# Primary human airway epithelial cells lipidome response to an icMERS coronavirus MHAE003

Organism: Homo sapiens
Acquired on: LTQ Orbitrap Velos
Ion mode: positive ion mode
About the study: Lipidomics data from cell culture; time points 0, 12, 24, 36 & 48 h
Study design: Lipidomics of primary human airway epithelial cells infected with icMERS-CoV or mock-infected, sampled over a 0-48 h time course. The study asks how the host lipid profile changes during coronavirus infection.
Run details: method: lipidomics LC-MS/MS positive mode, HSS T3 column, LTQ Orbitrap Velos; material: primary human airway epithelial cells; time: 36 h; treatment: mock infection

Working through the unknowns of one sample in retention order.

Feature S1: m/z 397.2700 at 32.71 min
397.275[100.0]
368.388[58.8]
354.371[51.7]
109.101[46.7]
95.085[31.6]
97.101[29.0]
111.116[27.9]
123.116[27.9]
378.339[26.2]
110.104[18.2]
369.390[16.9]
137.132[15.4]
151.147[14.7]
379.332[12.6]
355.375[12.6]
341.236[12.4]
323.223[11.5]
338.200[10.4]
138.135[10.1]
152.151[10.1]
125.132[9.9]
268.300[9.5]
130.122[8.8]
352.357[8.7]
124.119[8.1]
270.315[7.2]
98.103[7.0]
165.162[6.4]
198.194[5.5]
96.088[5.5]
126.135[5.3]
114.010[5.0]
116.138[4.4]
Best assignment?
Small ions: 151.147 C11H19+, 137.132 C10H17+, 125.132 C9H17+, 123.116 C9H15+, 111.116 C8H15+, 109.101 C8H13+, 97.101 C7H13+, 95.085 C7H11+.

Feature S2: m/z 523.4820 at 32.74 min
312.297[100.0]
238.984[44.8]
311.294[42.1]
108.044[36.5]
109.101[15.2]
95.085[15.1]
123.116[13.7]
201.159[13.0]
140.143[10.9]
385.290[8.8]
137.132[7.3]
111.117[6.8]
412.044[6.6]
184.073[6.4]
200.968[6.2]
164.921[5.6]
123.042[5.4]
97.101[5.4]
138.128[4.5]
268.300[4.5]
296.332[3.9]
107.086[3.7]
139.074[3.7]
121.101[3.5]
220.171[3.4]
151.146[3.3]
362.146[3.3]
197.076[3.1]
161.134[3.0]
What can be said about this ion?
Small ions: 140.143 C9H18N+, 137.132 C10H17+, 123.116 C9H15+, 111.117 C8H15+, 109.101 C8H13+, 97.101 C7H13+, 95.085 C7H11+.

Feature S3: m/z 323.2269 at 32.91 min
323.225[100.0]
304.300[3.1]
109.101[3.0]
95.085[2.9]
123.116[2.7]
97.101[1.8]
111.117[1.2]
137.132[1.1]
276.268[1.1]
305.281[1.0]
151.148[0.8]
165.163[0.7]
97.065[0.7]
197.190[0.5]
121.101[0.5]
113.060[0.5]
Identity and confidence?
Small ions: 151.148 C11H19+, 137.132 C10H17+, 123.116 C9H15+, 121.101 C9H13+, 111.117 C8H15+, 109.101 C8H13+, 97.101 C7H13+, 95.085 C7H11+.

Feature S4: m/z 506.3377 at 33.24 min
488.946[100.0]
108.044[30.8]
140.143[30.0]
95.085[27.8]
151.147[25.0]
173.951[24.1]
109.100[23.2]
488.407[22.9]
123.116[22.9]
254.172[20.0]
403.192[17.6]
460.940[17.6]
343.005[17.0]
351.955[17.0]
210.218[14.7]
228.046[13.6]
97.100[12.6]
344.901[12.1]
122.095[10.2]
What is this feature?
Small ions: 140.143 C9H18N+, 123.116 C9H15+, 109.100 C8H13+, 97.100 C7H13+, 95.085 C7H11+.

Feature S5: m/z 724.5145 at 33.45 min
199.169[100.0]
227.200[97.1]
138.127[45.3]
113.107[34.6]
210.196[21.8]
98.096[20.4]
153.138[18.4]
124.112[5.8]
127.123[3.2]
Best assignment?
Small ions: 153.138 C9H17N2+, 138.127 C9H16N+, 124.112 C8H14N+, 113.107 C6H13N2+, 98.096 C6H12N+.

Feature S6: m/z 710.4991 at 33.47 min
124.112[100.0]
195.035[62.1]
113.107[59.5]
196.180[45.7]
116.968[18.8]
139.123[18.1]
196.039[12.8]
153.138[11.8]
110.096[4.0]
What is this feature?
Small ions: 153.138 C9H17N2+, 139.123 C8H15N2+, 124.112 C8H14N+, 113.107 C6H13N2+.

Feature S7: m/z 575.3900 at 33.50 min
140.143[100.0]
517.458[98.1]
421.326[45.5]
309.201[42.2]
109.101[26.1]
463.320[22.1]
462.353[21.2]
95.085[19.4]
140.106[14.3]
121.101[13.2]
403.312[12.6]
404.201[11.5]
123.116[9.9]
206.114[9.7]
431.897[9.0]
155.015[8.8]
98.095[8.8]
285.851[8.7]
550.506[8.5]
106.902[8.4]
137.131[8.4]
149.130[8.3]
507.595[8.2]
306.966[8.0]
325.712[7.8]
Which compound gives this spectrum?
Small ions: 140.143 C9H18N+, 123.116 C9H15+, 121.101 C9H13+, 109.101 C8H13+, 95.085 C7H11+.

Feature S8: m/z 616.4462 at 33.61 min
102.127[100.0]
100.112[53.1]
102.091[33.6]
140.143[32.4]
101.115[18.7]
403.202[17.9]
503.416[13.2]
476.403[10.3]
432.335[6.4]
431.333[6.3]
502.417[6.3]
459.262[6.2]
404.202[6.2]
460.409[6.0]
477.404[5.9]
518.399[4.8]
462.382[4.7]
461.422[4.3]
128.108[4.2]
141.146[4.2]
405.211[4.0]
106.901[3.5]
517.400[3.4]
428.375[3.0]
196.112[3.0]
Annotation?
Small ions: 140.143 C9H18N+, 102.127 C6H16N+, 100.112 C6H14N+.

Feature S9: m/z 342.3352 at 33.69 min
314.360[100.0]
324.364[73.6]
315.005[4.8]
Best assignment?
The ion is C21H44NO2+. A better scan would help confirm this. Some main peaks are unassigned, so the spectrum may be mixed.

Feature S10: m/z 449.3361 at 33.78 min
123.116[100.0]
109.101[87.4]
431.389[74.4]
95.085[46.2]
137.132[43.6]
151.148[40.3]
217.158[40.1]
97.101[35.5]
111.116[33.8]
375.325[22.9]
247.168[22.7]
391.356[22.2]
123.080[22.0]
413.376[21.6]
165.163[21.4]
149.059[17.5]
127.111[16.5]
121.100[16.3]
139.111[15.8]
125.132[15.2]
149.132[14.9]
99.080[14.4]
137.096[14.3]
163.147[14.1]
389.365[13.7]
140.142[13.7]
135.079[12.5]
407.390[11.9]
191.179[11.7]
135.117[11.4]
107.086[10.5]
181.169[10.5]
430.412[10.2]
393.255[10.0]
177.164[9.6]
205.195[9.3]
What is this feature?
Small ions: 165.163 C12H21+, 151.148 C11H19+, 149.132 C11H17+, 140.142 C9H18N+, 137.132 C10H17+, 135.117 C10H15+, 125.132 C9H17+, 123.116 C9H15+, 111.116 C8H15+, 109.101 C8H13+, 107.086 C8H11+, 97.101 C7H13+, 95.085 C7H11+.

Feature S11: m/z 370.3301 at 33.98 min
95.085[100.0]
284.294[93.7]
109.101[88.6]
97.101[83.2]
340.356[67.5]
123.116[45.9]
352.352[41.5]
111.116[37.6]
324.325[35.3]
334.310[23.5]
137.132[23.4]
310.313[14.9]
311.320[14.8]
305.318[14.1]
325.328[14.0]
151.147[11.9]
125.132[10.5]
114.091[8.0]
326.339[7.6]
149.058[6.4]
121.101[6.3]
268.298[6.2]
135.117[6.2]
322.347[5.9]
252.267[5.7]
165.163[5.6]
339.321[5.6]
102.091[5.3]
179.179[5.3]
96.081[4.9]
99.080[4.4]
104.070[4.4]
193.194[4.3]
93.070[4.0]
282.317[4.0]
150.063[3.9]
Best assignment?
C22H44NO3+; most likely C22H43NO3 as [M+H]+. No structure assigned. Estimated probability 0.81.
Fragment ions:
334.310 C22H40NO+ loss of 2 H2O
326.339 C21H44NO+ loss of CO2
324.325 C21H42NO+ loss of CH2O2
284.294 C18H38NO+ loss of C4H6O2
268.298 C18H38N+
252.267 C17H34N+
193.194 C14H25+
179.179 C13H23+
165.163 C12H21+
151.147 C11H19+
137.132 C10H17+
135.117 C10H15+
125.132 C9H17+
123.116 C9H15+
121.101 C9H13+
114.091 C6H12NO+
111.116 C8H15+
109.101 C8H13+
104.070 C4H10NO2+
102.091 C5H12NO+
99.080 C6H11O+
97.101 C7H13+
96.081 C6H10N+
95.085 C7H11+
93.070 C7H9+

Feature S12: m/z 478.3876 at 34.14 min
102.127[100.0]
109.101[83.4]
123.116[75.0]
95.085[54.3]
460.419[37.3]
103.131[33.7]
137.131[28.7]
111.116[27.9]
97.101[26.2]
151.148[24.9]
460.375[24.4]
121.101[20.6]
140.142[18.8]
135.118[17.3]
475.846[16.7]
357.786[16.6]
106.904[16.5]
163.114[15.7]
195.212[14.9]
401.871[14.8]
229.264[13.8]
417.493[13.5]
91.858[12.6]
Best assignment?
Best ion formula, uncertain: C29H52NO4+. Estimated probability 0.76.
Fragment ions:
460.375 C29H50NO3+ loss of H2O
151.148 C11H19+
140.142 C9H18N+
137.131 C10H17+
123.116 C9H15+
121.101 C9H13+
111.116 C8H15+
109.101 C8H13+
102.127 C6H16N+
97.101 C7H13+
95.085 C7H11+

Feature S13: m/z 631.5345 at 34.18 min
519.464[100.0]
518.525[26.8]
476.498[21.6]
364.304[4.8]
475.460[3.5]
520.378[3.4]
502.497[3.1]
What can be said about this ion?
Reads as inorganic or metal-containing ion. A better scan would help confirm this. Estimated probability 0.77.

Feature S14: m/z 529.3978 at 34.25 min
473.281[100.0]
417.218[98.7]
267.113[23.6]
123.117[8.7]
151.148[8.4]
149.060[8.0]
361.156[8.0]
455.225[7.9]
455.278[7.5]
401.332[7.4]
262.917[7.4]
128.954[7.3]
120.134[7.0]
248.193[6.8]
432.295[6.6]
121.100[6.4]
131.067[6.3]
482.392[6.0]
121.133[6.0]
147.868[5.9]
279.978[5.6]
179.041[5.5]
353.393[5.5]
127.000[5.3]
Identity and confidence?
The ion is C32H53N2O4+. This ion alone may not settle the call. Some main peaks are unassigned, so the spectrum may be mixed.

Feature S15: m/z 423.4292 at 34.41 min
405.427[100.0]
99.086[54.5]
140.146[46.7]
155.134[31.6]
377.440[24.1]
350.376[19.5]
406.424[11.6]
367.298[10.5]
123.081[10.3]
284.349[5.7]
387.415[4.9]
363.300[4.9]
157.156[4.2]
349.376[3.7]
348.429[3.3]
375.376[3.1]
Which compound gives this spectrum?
Best ion formula, uncertain: C27H55N2O+. A better scan would help confirm this. Some main peaks are unassigned, so the spectrum may be mixed.

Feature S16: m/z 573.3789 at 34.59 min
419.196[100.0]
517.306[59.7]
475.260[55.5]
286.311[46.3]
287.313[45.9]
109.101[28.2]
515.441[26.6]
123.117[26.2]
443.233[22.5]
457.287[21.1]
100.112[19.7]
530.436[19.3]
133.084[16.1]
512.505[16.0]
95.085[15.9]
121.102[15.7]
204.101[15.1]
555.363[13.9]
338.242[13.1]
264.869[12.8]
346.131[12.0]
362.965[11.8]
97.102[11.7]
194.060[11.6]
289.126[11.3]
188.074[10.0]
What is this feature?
Small ions: 123.117 C9H15+, 121.102 C9H13+, 109.101 C8H13+, 100.112 C6H14N+, 95.085 C7H11+.
